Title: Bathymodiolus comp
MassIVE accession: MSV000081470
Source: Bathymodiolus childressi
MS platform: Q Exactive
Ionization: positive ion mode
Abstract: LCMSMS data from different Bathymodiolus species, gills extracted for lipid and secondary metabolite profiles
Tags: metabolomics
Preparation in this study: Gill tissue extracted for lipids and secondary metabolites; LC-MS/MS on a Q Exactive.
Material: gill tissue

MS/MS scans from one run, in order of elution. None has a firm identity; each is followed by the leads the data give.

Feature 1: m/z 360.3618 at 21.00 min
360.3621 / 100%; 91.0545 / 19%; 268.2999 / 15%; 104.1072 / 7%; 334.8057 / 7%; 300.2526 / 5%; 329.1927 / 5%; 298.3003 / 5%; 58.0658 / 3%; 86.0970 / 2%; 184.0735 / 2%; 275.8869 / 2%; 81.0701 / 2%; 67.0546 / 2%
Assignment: Likely Cetalkonium, CCCCCCCCCCCCCCCC[N+](C)(C)Cc1ccccc1 or a close isomer (C25H46N, [M]+). Class: Benzene and substituted derivatives.
Peak formulas, by exact mass: 58.0658: C3H8N+ | 67.0546: C5H7+ | 81.0701: C6H9+ | 86.0970: C5H12N+ | 91.0545: C7H7+ | 268.2999: C18H38N+ (C7H8 lost) | 360.3621: C25H46N+ precursor
Candidates for C25H46N [M]+, with the chance of each: Cetalkonium, CCCCCCCCCCCCCCCC[N+](C)(C)Cc1ccccc1 (0.78) | something else (0.22)

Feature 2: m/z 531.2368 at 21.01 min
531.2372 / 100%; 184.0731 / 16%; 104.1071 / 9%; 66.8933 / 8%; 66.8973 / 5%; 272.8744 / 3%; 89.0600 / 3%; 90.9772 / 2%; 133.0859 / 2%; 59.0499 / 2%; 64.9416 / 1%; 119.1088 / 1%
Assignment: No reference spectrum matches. No formula scored well. Small ions: 133.0859 C6H13O3+, 104.1071 C5H14NO+, 89.0600 C4H9O2+. Commonly read as 104.1071 (choline), 89.0600 (polyethylene glycol unit), though other structures fit.

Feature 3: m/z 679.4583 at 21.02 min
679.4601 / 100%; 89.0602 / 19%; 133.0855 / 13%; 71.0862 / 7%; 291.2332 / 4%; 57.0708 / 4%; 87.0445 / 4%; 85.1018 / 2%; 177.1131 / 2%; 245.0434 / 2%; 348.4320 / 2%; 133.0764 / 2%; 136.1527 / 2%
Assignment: [M+Na]+ of C33H68O12; a weak lead is PPG (11), CC(O)COC(C)COC(C)COC(C)COC(C)COC(C)COC(C)COC(C)COC(C)COC(C)COC(C)CO or something close to it. This ion alone may not settle the call.
Peak formulas, by exact mass: 57.0708: C4H9+ | 71.0862: C5H11+ | 85.1018: C6H13+ | 87.0445: C4H7O2+ | 89.0602: C4H9O2+ | 133.0855: C6H13O3+ | 177.1131: C8H17O4+ | 291.2332: C19H31O2+ | 679.4601: C33H68NaO12+ precursor

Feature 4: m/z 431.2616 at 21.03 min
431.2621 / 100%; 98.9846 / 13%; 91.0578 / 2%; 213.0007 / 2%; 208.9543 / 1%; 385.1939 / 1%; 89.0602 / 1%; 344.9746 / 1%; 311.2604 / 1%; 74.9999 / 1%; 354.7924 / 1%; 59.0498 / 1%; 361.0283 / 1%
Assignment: Ion C20H40NaO8+, likely [M+Na]+ of C20H40O8; structure open. This ion alone may not settle the call.
Peak formulas, by exact mass: 59.0498: C3H7O+ | 89.0602: C4H9O2+ | 431.2621: C20H40NaO8+ precursor

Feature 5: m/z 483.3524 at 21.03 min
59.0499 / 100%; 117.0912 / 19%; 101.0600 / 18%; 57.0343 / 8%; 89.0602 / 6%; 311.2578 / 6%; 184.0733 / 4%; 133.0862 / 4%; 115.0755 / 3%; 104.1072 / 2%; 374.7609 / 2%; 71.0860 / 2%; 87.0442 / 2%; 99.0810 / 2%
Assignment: Tentatively PPG (8), CC(O)COC(C)COC(C)COC(C)COC(C)COC(C)COC(C)COC(C)CO (C24H50O9, [M+H]+). Class: Organooxygen compounds.
Peak formulas, by exact mass: 57.0343: C3H5O+ | 59.0499: C3H7O+ | 89.0602: C4H9O2+ | 101.0600: C5H9O2+ | 117.0912: C6H13O2+ | 133.0862: C6H13O3+
Candidates for C24H50O9 [M+H]+, with the chance of each: PPG (8), CC(O)COC(C)COC(C)COC(C)COC(C)COC(C)COC(C)COC(C)CO (0.57) | something else (0.43)

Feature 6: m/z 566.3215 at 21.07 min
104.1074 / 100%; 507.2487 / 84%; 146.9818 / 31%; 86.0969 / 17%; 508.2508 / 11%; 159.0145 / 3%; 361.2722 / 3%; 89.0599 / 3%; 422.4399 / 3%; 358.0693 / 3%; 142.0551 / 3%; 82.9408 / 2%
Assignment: Probably LPC 20:4, C28H50NO7P, as [M+Na]+.
Peak formulas, by exact mass: 86.0969: C5H12N+ | 104.1074: C5H14NO+ | 146.9818: C2H5NaO4P+ | 507.2487: C25H41NaO7P+ (C3H9N lost)

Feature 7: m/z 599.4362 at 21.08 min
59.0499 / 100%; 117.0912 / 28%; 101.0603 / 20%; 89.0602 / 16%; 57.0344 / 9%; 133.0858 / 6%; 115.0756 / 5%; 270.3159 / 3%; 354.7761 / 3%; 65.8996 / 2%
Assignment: [M+H]+ of C30H62O11; a weak lead is CC(O)COC(C)COC(C)COC(C)COC(C)COCC(C)OCC(C)OCC(C)OCC(C)OCC(C)O or something close to it.
Peak formulas, by exact mass: 57.0344: C3H5O+ | 59.0499: C3H7O+ | 89.0602: C4H9O2+ | 101.0603: C5H9O2+ | 115.0756: C6H11O2+ | 117.0912: C6H13O2+ | 133.0858: C6H13O3+
Candidates for C30H62O11 [M+H]+, with the chance of each: PPG (10), CC(O)COC(C)COC(C)COC(C)COC(C)COC(C)COC(C)COC(C)COC(C)COC(C)CO (0.30) | CC(O)COC(C)COC(C)COC(C)COC(C)COCC(C)OCC(C)OCC(C)OCC(C)OCC(C)O (0.13) | something else (0.57)

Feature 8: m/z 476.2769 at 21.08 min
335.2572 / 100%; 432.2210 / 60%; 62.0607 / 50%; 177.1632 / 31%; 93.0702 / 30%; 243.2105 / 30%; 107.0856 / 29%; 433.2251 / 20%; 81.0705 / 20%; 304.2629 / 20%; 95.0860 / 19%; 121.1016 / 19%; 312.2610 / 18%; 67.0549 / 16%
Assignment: The ion is C23H43NO7P+.
Peak formulas, by exact mass: 62.0607: C2H8NO+ | 67.0549: C5H7+ | 81.0705: C6H9+ | 93.0702: C7H9+ | 95.0860: C7H11+ | 107.0856: C8H11+ | 121.1016: C9H13+ | 243.2105: C18H27+

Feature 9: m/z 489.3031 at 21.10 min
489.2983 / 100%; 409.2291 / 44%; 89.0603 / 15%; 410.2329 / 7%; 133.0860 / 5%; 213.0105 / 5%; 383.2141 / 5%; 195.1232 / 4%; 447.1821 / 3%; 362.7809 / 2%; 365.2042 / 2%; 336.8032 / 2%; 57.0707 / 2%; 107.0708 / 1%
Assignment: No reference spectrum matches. No formula scored well. Small ions: 133.0860 C6H13O3+, 89.0603 C4H9O2+. Commonly read as 89.0603 (polyethylene glycol unit), though other structures fit.

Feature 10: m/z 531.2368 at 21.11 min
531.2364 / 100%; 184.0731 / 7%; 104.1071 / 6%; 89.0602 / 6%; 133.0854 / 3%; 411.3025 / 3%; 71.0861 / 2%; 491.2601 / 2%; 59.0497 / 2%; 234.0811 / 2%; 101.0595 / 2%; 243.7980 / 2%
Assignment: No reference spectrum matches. No formula scored well. Small ions: 104.1071 C5H14NO+, 101.0595 C5H9O2+, 89.0602 C4H9O2+, 71.0861 C5H11+, 59.0497 C3H7O+. Commonly read as 104.1071 (choline), 89.0602 (polyethylene glycol unit), though other structures fit.

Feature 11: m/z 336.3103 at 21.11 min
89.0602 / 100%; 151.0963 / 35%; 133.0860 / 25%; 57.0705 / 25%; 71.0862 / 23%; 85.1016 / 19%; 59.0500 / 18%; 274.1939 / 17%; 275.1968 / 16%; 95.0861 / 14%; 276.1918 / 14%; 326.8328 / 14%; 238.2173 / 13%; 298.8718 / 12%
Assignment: Likely Triethylene Glycol Monododecyl Ether, CCCCCCCCCCCCOCCOCCOCCO or a close isomer (C18H38O4, [M+NH4]+). Class: Organooxygen compounds.
Peak formulas, by exact mass: 57.0705: C4H9+ | 59.0500: C3H7O+ | 71.0862: C5H11+ | 85.1016: C6H13+ | 95.0861: C7H11+ | 151.0963: C6H15O4+ | 238.2173: C15H28NO+ (C3H14O3 lost)
Candidates for C18H38O4 [M+NH4]+, with the chance of each: Triethylene Glycol Monododecyl Ether, CCCCCCCCCCCCOCCOCCOCCO (0.72) | 2-[2-[2-(10-methylundecoxy)ethoxy]ethoxy]ethanol, CC(C)CCCCCCCCCOCCOCCOCCO (0.03) | something else (0.25)

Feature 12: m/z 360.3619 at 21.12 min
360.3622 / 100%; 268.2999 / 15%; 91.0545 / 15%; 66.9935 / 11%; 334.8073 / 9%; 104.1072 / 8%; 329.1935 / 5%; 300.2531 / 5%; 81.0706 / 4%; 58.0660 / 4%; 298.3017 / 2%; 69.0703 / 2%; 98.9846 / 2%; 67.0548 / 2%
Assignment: Likely Cetalkonium, CCCCCCCCCCCCCCCC[N+](C)(C)Cc1ccccc1 or a close isomer (C25H46N, [M]+). Class: Benzene and substituted derivatives.
Peak formulas, by exact mass: 58.0660: C3H8N+ | 67.0548: C5H7+ | 69.0703: C5H9+ | 81.0706: C6H9+ | 91.0545: C7H7+ | 268.2999: C18H38N+ (C7H8 lost) | 360.3622: C25H46N+ precursor
Candidates for C25H46N [M]+, with the chance of each: Cetalkonium, CCCCCCCCCCCCCCCC[N+](C)(C)Cc1ccccc1 (0.79) | something else (0.21)

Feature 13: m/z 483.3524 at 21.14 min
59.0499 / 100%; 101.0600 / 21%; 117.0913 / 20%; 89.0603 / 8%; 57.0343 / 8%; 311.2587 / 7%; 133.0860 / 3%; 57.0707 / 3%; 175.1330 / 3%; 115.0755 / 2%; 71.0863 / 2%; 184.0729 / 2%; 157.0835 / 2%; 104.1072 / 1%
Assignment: Tentatively PPG (8), CC(O)COC(C)COC(C)COC(C)COC(C)COC(C)COC(C)COC(C)CO (C24H50O9, [M+H]+).
Peak formulas, by exact mass: 57.0343: C3H5O+ | 59.0499: C3H7O+ | 89.0603: C4H9O2+ | 101.0600: C5H9O2+ | 117.0913: C6H13O2+
Candidates for C24H50O9 [M+H]+, with the chance of each: PPG (8), CC(O)COC(C)COC(C)COC(C)COC(C)COC(C)COC(C)COC(C)CO (0.57) | something else (0.43)

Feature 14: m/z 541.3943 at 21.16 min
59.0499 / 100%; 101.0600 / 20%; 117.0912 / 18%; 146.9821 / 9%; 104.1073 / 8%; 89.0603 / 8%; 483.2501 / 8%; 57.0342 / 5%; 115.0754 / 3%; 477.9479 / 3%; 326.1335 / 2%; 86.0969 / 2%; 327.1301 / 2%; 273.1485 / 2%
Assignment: Tentatively PPG (9), CC(O)COC(C)COC(C)COC(C)COC(C)COC(C)COC(C)COC(C)COC(C)CO (C27H56O10, [M+H]+).
Peak formulas, by exact mass: 57.0342: C3H5O+ | 59.0499: C3H7O+ | 89.0603: C4H9O2+ | 101.0600: C5H9O2+ | 117.0912: C6H13O2+
Candidates for C27H56O10 [M+H]+, with the chance of each: PPG (9), CC(O)COC(C)COC(C)COC(C)COC(C)COC(C)COC(C)COC(C)COC(C)CO (0.69) | something else (0.31)

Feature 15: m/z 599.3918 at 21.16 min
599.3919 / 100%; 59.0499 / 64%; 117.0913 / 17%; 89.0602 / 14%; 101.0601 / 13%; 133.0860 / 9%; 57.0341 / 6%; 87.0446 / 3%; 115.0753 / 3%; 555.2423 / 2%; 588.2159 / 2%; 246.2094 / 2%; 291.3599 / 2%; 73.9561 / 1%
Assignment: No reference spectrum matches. No formula scored well. Small ions: 133.0860 C6H13O3+, 117.0913 C6H13O2+, 101.0601 C5H9O2+, 89.0602 C4H9O2+, 57.0341 C3H5O+. Commonly read as 89.0602 (polyethylene glycol unit), though other structures fit.

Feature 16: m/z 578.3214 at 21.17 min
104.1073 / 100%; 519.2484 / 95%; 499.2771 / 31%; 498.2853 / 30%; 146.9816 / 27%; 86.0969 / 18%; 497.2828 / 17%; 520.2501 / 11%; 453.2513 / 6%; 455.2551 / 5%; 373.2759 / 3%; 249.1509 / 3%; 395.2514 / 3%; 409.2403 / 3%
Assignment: A weak lead: LPC 21:5, C29H50NO7P, [M+Na]+.
Peak formulas, by exact mass: 86.0969: C5H12N+ | 104.1073: C5H14NO+ | 146.9816: C2H5NaO4P+ | 455.2551: C22H41NaO6P+ | 519.2484: C26H41NaO7P+ (C3H9N lost)

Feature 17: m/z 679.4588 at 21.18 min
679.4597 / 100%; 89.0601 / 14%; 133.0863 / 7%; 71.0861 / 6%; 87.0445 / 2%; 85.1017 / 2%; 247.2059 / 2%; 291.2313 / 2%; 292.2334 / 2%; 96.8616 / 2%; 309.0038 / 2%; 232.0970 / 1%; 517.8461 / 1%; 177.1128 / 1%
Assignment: Tentatively PPG (11), CC(O)COC(C)COC(C)COC(C)COC(C)COC(C)COC(C)COC(C)COC(C)COC(C)COC(C)CO (C33H68O12, [M+Na]+). This ion alone may not settle the call.
Peak formulas, by exact mass: 71.0861: C5H11+ | 85.1017: C6H13+ | 87.0445: C4H7O2+ | 89.0601: C4H9O2+ | 133.0863: C6H13O3+ | 177.1128: C8H17O4+ | 247.2059: C17H27O+ | 679.4597: C33H68NaO12+ precursor

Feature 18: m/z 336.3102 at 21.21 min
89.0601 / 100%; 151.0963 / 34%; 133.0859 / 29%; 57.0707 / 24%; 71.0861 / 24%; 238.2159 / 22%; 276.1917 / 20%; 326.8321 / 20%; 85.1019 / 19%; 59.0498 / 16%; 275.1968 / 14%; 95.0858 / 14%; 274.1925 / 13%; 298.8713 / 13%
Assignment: Likely Triethylene Glycol Monododecyl Ether, CCCCCCCCCCCCOCCOCCOCCO or a close isomer (C18H38O4, [M+NH4]+).
Peak formulas, by exact mass: 57.0707: C4H9+ | 59.0498: C3H7O+ | 71.0861: C5H11+ | 85.1019: C6H13+ | 95.0858: C7H11+ | 151.0963: C6H15O4+
Candidates for C18H38O4 [M+NH4]+, with the chance of each: Triethylene Glycol Monododecyl Ether, CCCCCCCCCCCCOCCOCCOCCO (0.43) | 2-[2-[2-(5-methylundecoxy)ethoxy]ethoxy]ethanol, CCCCCCC(C)CCCCOCCOCCOCCO (0.03) | something else (0.54)

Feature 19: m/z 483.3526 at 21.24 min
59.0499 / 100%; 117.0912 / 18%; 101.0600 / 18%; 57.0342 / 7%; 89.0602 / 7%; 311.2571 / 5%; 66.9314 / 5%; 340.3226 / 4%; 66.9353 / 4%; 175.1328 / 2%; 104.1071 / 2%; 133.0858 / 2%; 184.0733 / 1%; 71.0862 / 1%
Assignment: Tentatively PPG (8), CC(O)COC(C)COC(C)COC(C)COC(C)COC(C)COC(C)COC(C)CO (C24H50O9, [M+H]+).
Peak formulas, by exact mass: 57.0342: C3H5O+ | 59.0499: C3H7O+ | 89.0602: C4H9O2+ | 101.0600: C5H9O2+ | 117.0912: C6H13O2+
Candidates for C24H50O9 [M+H]+, with the chance of each: PPG (8), CC(O)COC(C)COC(C)COC(C)COC(C)COC(C)COC(C)COC(C)CO (0.57) | something else (0.43)

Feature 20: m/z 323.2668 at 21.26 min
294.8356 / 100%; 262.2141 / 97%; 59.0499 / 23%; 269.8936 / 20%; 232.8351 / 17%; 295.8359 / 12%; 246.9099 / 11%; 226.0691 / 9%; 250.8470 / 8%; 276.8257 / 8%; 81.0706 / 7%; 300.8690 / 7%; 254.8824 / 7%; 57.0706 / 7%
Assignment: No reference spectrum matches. No formula scored well. Small ions: 81.0706 C6H9+.

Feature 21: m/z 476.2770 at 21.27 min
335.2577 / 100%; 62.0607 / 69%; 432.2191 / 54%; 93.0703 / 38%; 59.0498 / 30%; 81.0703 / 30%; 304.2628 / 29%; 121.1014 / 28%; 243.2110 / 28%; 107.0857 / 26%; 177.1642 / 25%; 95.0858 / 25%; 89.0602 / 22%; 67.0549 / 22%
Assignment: The ion is C23H43NO7P+.
Peak formulas, by exact mass: 59.0498: C3H7O+ | 62.0607: C2H8NO+ | 67.0549: C5H7+ | 81.0703: C6H9+ | 89.0602: C4H9O2+ | 93.0703: C7H9+ | 95.0858: C7H11+ | 107.0857: C8H11+ | 121.1014: C9H13+ | 177.1642: C13H21+ | 243.2110: C18H27+

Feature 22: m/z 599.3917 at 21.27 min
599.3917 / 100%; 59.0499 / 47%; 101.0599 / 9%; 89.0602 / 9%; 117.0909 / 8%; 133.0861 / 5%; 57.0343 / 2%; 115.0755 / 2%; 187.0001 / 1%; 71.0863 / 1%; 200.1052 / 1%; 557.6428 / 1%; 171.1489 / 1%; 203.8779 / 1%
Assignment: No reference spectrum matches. No formula scored well. Small ions: 133.0861 C6H13O3+, 117.0909 C6H13O2+, 101.0599 C5H9O2+, 89.0602 C4H9O2+. Commonly read as 89.0602 (polyethylene glycol unit), though other structures fit.

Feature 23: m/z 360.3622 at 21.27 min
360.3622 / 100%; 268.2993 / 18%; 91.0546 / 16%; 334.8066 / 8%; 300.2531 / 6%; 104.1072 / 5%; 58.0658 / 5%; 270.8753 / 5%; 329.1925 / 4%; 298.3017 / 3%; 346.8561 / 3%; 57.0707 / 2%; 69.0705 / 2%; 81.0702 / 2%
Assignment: The ion is C25H46N+.

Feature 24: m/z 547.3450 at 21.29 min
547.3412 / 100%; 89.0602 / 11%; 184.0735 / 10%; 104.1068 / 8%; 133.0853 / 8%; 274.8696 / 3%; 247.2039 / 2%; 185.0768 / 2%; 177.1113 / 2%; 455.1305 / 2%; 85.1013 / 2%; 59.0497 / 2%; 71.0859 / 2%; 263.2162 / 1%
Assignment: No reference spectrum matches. No formula scored well. Small ions: 104.1068 C5H14NO+, 89.0602 C4H9O2+, 85.1013 C6H13+, 71.0859 C5H11+, 59.0497 C3H7O+. Commonly read as 104.1068 (choline), 89.0602 (polyethylene glycol unit), though other structures fit.

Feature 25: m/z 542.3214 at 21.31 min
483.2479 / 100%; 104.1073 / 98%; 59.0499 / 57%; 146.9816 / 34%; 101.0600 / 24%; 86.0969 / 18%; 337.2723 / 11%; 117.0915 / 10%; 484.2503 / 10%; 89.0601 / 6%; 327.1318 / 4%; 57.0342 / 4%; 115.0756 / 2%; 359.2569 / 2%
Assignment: The ion is C26H50NNaO7P+.
Peak formulas, by exact mass: 59.0499: C3H7O+ | 86.0969: C5H12N+ | 101.0600: C5H9O2+ | 104.1073: C5H14NO+ | 117.0915: C6H13O2+ | 146.9816: C2H5NaO4P+ | 337.2723: C19H38NaO3+

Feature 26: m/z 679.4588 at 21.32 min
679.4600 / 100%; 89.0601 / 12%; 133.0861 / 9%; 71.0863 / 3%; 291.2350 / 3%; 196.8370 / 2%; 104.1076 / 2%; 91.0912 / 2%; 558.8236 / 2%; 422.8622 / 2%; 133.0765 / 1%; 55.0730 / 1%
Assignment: [M+Na]+ of C33H68O12, probably PPG (11), CC(O)COC(C)COC(C)COC(C)COC(C)COC(C)COC(C)COC(C)COC(C)COC(C)COC(C)CO. This ion alone may not settle the call.
Peak formulas, by exact mass: 71.0863: C5H11+ | 89.0601: C4H9O2+ from *COC(C)CO | 133.0861: C6H13O3+ | 679.4600: C33H68NaO12+ precursor

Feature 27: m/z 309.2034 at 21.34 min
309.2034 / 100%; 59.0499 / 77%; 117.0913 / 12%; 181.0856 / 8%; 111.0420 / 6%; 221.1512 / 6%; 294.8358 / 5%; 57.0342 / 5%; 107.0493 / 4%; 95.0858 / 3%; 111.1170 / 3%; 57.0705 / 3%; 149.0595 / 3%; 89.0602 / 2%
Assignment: Tentatively 2,2,4-Trimethyl-1,3-pentadienol diisobutyrate, CC(C)C(=O)OCC(C)(C)C(OC(=O)C(C)C)C(C)C (C16H30O4, [M+Na]+).
Peak formulas, by exact mass: 57.0342: C3H5O+ | 59.0499: C3H7O+ | 107.0493: C7H7O+ | 111.0420: C4H8NaO2+ | 117.0913: C6H13O2+ | 221.1512: C12H22NaO2+ (C4H8O2 lost) | 309.2034: C16H30NaO4+ precursor
Candidates for C16H30O4 [M+Na]+, with the chance of each: 2,2,4-Trimethyl-1,3-pentadienol diisobutyrate, CC(C)C(=O)OCC(C)(C)C(OC(=O)C(C)C)C(C)C (0.52) | something else (0.48)

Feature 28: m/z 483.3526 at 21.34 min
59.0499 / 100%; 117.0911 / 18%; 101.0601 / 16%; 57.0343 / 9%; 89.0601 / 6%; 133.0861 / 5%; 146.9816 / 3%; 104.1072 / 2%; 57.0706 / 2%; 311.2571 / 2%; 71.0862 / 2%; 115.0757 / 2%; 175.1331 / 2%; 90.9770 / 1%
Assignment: Tentatively PPG (8), CC(O)COC(C)COC(C)COC(C)COC(C)COC(C)COC(C)COC(C)CO (C24H50O9, [M+H]+).
Peak formulas, by exact mass: 57.0343: C3H5O+ | 59.0499: C3H7O+ | 89.0601: C4H9O2+ | 101.0601: C5H9O2+ | 117.0911: C6H13O2+ | 133.0861: C6H13O3+
Candidates for C24H50O9 [M+H]+, with the chance of each: PPG (8), CC(O)COC(C)COC(C)COC(C)COC(C)COC(C)COC(C)COC(C)CO (0.57) | something else (0.43)

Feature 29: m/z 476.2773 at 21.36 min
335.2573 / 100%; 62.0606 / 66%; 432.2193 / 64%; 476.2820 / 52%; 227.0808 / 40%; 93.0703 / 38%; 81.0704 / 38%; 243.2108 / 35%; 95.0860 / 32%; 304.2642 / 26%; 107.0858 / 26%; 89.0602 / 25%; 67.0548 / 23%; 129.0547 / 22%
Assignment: The ion is C23H43NO7P+. Class: Glycerophospholipids.
Peak formulas, by exact mass: 62.0606: C2H8NO+ | 67.0548: C5H7+ | 81.0704: C6H9+ | 89.0602: C4H9O2+ | 93.0703: C7H9+ | 95.0860: C7H11+ | 107.0858: C8H11+ | 129.0547: C6H9O3+ | 243.2108: C18H27+ | 304.2642: C20H34NO+ | 476.2820: C23H43NO7P+ precursor
